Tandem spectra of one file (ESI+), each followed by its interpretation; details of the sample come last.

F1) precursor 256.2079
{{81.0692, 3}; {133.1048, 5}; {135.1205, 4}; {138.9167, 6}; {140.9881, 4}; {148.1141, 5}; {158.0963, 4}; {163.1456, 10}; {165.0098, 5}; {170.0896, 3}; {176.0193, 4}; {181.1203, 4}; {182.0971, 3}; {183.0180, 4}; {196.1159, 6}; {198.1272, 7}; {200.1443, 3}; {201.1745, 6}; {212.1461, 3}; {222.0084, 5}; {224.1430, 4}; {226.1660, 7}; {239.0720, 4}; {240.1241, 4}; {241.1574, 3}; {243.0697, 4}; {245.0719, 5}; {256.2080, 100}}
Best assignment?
Tentative composition C18H26N+. This ion alone may not settle the call. Elutes at 4.5 min.

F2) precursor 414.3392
{{91.0513, 5}; {93.0728, 7}; {95.0853, 11} = C7H11+; {107.0851, 9} = C8H11+; {117.0715, 5} = C9H9+; {119.0872, 6} = C9H11+; {120.0906, 10}; {121.0800, 3}; {129.0728, 4}; {132.0915, 5}; {135.0840, 4}; {135.1162, 5}; {139.0779, 4} = C8H11O2+; {151.1141, 3} = C10H15O+; {157.0881, 5}; {173.1321, 3}; {178.0424, 3}; {179.1093, 8} = C11H15O2+; {201.0729, 3}; {202.1040, 3}; {211.1461, 3}; {225.1665, 3} = C17H21+; {253.2003, 3}; {263.1873, 4}; {273.1394, 4}; {355.2664, 32} = C24H35O2+; {356.2853, 3}; {414.3382, 100} = C27H44NO2+ (precursor)}
Best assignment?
Tentative composition C27H44NO2+. A better scan would help confirm this. Elutes at 4.5 min.

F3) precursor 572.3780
{{104.1071, 15} = C5H14NO+; {124.9939, 4}; {143.0130, 4}; {152.0560, 5}; {155.0807, 4}; {184.0750, 77} = C5H15NO4P+; {191.0155, 3}; {233.1145, 3}; {256.2710, 4}; {258.1050, 6}; {276.1105, 4}; {304.2958, 8}; {315.2622, 6}; {324.2765, 7}; {363.0909, 4}; {389.3144, 4}; {427.2916, 5} = C27H39O4+; {429.3146, 4} = C24H46O4P+; {439.7532, 4}; {449.2912, 4}; {473.1834, 4}; {481.7469, 4}; {496.3082, 4}; {535.1840, 4}; {554.3609, 7} = C30H53NO6P+; {568.0918, 6}; {570.3149, 6}; {572.3720, 100} = C30H55NO7P+ (precursor)}
Identity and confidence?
Lipid LPC 22:4 (C30H54NO7P, [M+H]+); chains and positions are not fixed. A better scan would help confirm this. Elutes at 4.5 min.

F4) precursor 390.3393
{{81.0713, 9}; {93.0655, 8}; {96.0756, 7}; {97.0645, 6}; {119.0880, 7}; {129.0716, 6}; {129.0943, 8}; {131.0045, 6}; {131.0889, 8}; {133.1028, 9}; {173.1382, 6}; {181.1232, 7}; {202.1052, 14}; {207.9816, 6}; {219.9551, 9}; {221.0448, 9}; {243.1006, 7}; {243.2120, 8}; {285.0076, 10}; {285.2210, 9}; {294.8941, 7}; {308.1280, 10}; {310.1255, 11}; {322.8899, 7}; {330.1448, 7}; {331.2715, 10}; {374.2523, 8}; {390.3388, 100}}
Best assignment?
Tentative composition C25H44NO2+. A better scan would help confirm this. Elutes at 4.5 min.

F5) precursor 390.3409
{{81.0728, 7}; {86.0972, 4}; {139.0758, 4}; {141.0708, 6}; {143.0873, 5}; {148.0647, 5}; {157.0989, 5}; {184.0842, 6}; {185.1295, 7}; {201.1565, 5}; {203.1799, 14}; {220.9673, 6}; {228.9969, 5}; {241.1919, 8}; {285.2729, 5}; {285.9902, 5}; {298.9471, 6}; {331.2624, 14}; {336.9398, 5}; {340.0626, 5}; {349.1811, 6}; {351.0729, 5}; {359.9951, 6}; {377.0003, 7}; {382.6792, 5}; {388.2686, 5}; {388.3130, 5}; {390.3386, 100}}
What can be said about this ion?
Tentative composition C25H44NO2+. A better scan would help confirm this. Elutes at 4.6 min.

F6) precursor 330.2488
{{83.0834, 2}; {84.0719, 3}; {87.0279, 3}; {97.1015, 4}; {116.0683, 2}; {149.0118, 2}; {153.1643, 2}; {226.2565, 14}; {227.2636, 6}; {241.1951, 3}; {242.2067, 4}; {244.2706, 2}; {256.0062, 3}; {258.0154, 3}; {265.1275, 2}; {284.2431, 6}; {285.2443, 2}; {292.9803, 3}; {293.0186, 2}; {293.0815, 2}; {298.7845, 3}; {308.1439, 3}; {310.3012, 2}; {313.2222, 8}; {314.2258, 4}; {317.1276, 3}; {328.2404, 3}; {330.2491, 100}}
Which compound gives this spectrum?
Precursor loses NH3 to 313.2222, CH2O2 to 284.2431. Low-mass fragments fit 153.1643 C11H21+, 97.1015 C7H13+. Candidate ion formulas, none certain: C18H36NO2S+ (48% of fragment height). Elutes at 4.6 min.

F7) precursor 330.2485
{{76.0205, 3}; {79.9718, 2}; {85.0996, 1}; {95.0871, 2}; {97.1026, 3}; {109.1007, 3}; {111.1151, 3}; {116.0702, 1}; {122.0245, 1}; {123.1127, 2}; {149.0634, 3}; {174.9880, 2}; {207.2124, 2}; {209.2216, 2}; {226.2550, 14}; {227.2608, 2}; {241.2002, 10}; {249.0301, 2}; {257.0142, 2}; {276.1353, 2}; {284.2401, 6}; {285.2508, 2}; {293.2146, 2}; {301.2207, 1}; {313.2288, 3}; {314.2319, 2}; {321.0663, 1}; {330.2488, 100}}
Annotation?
Low-mass fragments fit 116.0702 C5H10NO2+, 97.1026 C7H13+, 95.0871 C7H11+. Elutes at 4.7 min.

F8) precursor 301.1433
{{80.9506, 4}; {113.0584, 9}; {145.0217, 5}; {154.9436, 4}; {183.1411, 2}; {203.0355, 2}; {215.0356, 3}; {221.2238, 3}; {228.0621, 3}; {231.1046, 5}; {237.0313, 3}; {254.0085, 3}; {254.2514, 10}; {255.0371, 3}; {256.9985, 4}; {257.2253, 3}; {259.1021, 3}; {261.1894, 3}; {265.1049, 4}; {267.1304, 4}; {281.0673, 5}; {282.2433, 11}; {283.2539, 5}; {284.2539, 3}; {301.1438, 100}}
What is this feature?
Ion formula C16H22NaO4+; adduct and structure open. This ion alone may not settle the call. Elutes at 4.7 min.

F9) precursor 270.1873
{{121.0997, 3}; {144.0797, 4}; {156.0815, 2}; {161.0269, 2}; {167.0747, 2}; {168.0805, 2}; {169.0934, 3}; {170.0975, 3} = C12H12N+; {172.1146, 14} = C12H14N+; {173.1172, 5}; {184.1123, 17} = C13H14N+; {185.1189, 3}; {186.1236, 2}; {196.1133, 2}; {198.1287, 7} = C14H16N+; {199.1370, 3}; {200.1438, 14} = C14H18N+; {201.1503, 2}; {209.1316, 2}; {212.1444, 2} = C15H18N+; {213.1290, 2}; {214.1602, 12} = C15H20N+; {215.1631, 5}; {242.1926, 53} = C17H24N+; {243.1958, 10}; {244.2663, 6}; {254.2524, 2}; {270.1854, 100} = C18H24NO+ (precursor)}
Identity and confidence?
Ion C18H24NO+, likely [M+H]+ of C18H23NO; structure open. Elutes at 4.7 min.

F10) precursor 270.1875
{{93.0703, 1}; {100.9626, 1}; {144.0818, 2}; {156.0814, 2} = C11H10N+; {168.0615, 1}; {168.0847, 1}; {169.0909, 1}; {170.0973, 1}; {172.1148, 9} = C12H14N+; {184.1141, 21} = C13H14N+; {185.1142, 5}; {186.1302, 2} = C13H16N+; {191.0227, 1}; {198.1300, 3} = C14H16N+; {199.1386, 2}; {200.1437, 12} = C14H18N+; {200.1737, 1}; {201.1381, 1}; {209.1136, 1}; {212.1436, 3} = C15H18N+; {214.1609, 14} = C15H20N+; {215.1649, 4}; {242.1004, 1}; {242.1924, 52} = C17H24N+; {243.1973, 8}; {244.2712, 2}; {248.0138, 1}; {270.1875, 100} = C18H24NO+ (precursor)}
Annotation?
Ion C18H24NO+, likely [M+H]+ of C18H23NO; structure open. Elutes at 4.7 min.

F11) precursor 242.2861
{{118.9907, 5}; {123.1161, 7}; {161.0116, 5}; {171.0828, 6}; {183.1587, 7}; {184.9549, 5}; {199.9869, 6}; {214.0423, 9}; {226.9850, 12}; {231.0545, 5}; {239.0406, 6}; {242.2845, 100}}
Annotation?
Tentative composition C16H36N+. A better scan would help confirm this. Elutes at 4.7 min.

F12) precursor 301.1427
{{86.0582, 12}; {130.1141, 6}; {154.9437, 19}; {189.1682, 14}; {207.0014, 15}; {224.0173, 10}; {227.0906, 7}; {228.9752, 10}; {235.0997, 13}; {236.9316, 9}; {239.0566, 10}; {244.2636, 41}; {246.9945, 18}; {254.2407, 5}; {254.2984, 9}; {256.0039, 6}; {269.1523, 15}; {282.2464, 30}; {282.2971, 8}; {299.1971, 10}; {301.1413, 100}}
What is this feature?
Tentative composition C16H22NaO4+. This ion alone may not settle the call. Elutes at 4.7 min.

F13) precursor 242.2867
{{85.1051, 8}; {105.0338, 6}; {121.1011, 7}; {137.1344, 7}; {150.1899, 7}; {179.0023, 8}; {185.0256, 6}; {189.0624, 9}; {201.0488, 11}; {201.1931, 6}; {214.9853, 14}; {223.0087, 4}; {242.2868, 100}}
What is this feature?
Tentative composition C16H36N+. A better scan would help confirm this. Elutes at 4.8 min.

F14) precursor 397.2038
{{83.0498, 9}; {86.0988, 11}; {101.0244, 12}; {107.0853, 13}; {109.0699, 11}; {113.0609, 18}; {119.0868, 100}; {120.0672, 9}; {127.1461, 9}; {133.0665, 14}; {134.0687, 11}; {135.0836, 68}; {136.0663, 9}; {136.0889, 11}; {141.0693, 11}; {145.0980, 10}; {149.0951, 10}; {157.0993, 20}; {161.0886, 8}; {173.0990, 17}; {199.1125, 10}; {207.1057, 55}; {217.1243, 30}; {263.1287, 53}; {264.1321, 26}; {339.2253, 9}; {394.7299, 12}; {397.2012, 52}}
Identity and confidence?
Low-mass fragments fit 119.0868 C9H11+, 101.0244 C4H5O3+. Elutes at 4.9 min.

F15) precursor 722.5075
{{85.1015, 6} = C6H13+; {89.0601, 30} = C4H9O2+; {121.0673, 7}; {133.0887, 18}; {166.0995, 3}; {177.1147, 9} = C8H17O4+; {184.0740, 5}; {186.0812, 4}; {221.1376, 4}; {247.2094, 8} = C17H27O+; {273.2239, 5} = C19H29O+; {291.2368, 13} = C19H31O2+; {297.1755, 4}; {322.2379, 5}; {323.1961, 6}; {325.1815, 14} = C21H25O3+; {341.3040, 4}; {391.1963, 6}; {419.1931, 7}; {492.5609, 4}; {523.2073, 4}; {579.3354, 4}; {620.2766, 4}; {641.3523, 8}; {678.5886, 4}; {705.4733, 14}; {706.4708, 4}; {722.5079, 100} = C37H72NO12+ (precursor)}
Best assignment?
Tentative composition C37H72NO12+. Class: Phenol ethers. Elutes at 4.9 min.

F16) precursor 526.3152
{{86.0951, 2}; {88.0395, 14} = C3H6NO2+; {98.9844, 2}; {106.0502, 19} = C3H8NO3+; {107.0532, 1}; {124.9998, 5} = C2H6O4P+; {155.0121, 8} = C3H8O5P+; {173.0241, 6}; {184.0751, 100} = C5H15NO4P+; {185.0787, 4}; {186.0770, 1}; {242.0440, 2}; {249.2590, 1}; {260.0579, 5}; {267.2698, 2}; {341.3065, 84} = C21H41O3+; {342.3081, 11}; {343.3096, 2}; {354.2988, 7}; {355.3022, 2}; {421.2748, 16} = C21H42O6P+; {422.2765, 5}; {423.2751, 1}; {506.3531, 3}; {508.3051, 17} = C24H47NO8P+; {509.3116, 3}; {524.3717, 60}; {526.3137, 37} = C24H49NO9P+ (precursor)}
What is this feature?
Likely the lipid LPS 18:0 (C24H48NO9P, [M+H]+). Elutes at 4.9 min.

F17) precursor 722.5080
{{89.0592, 7} = C4H9O2+ (*CCOCCO); {121.0621, 3}; {122.0700, 2}; {133.0878, 12} = C6H13O3+ (*CCOCCOCCO); {135.1047, 2}; {142.0325, 2}; {165.0924, 3} = C10H13O2+; {171.0954, 2}; {177.1150, 5} = C8H17O4+ (*CCOCCOCCOCCO); {184.0711, 3}; {209.1179, 3} = C12H17O3+; {247.2094, 8} = C17H27O+ (*CCOc1ccc(CCCCCCCCC)cc1); {248.2164, 2}; {273.2216, 6} = C19H29O+; {274.1460, 2} = C16H20NO3+; {279.8867, 2}; {291.2355, 11} = C19H31O2+ (*CCOCCOc1ccc(CCCCCCCCC)cc1); {292.2310, 2} = C18H30NO2+; {326.9575, 2}; {341.3084, 4} = C21H41O3+; {419.1829, 6}; {516.9109, 2}; {577.2224, 2}; {641.3533, 5}; {705.4791, 5} = C37H69O12+; {706.4455, 3}; {706.4948, 2}; {722.5062, 100} = C37H72NO12+ (precursor)}
What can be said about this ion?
Likely CCCCCCCCCc1ccc(OCCOCCOCCOCCOCCOCCOCCOCCOCCOCCOCCO)cc1 (C37H68O12, [M+NH4]+). Elutes at 4.9 min.
Chance of each structure for C37H68O12 [M+NH4]+: 0.71 CCCCCCCCCc1ccc(OCCOCCOCCOCCOCCOCCOCCOCCOCCOCCOCCO)cc1 | 0.04 CCCCCCC(C)(C)c1ccc(OCCOCCOCCOCCOCCOCCOCCOCCOCCOCCOCCO)cc1 | 0.25 something else

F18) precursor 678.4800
{{89.0585, 5}; {121.0668, 4} = C8H9O+; {127.1478, 2} = C9H19+; {133.0675, 2}; {133.0877, 16} = C6H13O3+; {134.0911, 2}; {147.0806, 4} = C10H11O+; {153.0114, 2}; {177.1128, 6} = C8H17O4+; {184.0783, 4} = C12H10NO+; {221.1378, 2}; {229.1453, 2} = C12H21O4+; {235.1392, 2}; {247.2090, 18} = C17H27O+; {248.2126, 3}; {273.2224, 5} = C19H29O+; {275.2264, 3}; {291.2334, 22} = C19H31O2+; {336.2692, 2}; {419.2300, 2} = C20H35O9+; {477.2274, 4}; {586.2391, 3}; {617.4339, 3} = C33H61O10+; {639.2781, 6}; {661.4484, 8}; {662.4650, 5}; {676.0831, 2}; {678.4808, 100} = C35H68NO11+ (precursor)}
What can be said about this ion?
[M+NH4]+ of C35H64O11; best candidate, uncertain: CCCCCCCCCc1ccc(OCCOCCOCCOCCOCCOCCOCCOCCOCCOCCO)cc1. Class: Phenol ethers. Elutes at 4.9 min.
Chance of each structure for C35H64O11 [M+NH4]+: 0.68 CCCCCCCCCc1ccc(OCCOCCOCCOCCOCCOCCOCCOCCOCCOCCO)cc1 | 0.32 something else

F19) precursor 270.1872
{{106.0634, 1}; {110.8470, 1}; {144.0832, 3} = C10H10N+; {156.0838, 1}; {168.0820, 1}; {172.1145, 5} = C12H14N+; {173.1095, 1}; {182.1032, 1}; {184.1127, 2} = C13H14N+; {185.0861, 1}; {186.1298, 3} = C13H16N+; {192.1098, 1}; {200.1484, 2}; {212.1452, 4} = C15H18N+; {213.1503, 1}; {214.1241, 1}; {214.1614, 47} = C15H20N+; {215.1148, 1}; {215.1639, 11}; {231.1016, 1}; {242.1908, 4} = C17H24N+; {243.1980, 2}; {244.2609, 1}; {261.9553, 1}; {264.9730, 1}; {270.1871, 100} = C18H24NO+ (precursor)}
Which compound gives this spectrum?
Ion C18H24NO+, likely [M+H]+ of C18H23NO; structure open. Elutes at 4.9 min.

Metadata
Sample origin: Mus musculus
Instrument: Bruker impact HD (Q-TOF)
Sample metadata: material: maternal brain; time: embryonic day 17.5
Data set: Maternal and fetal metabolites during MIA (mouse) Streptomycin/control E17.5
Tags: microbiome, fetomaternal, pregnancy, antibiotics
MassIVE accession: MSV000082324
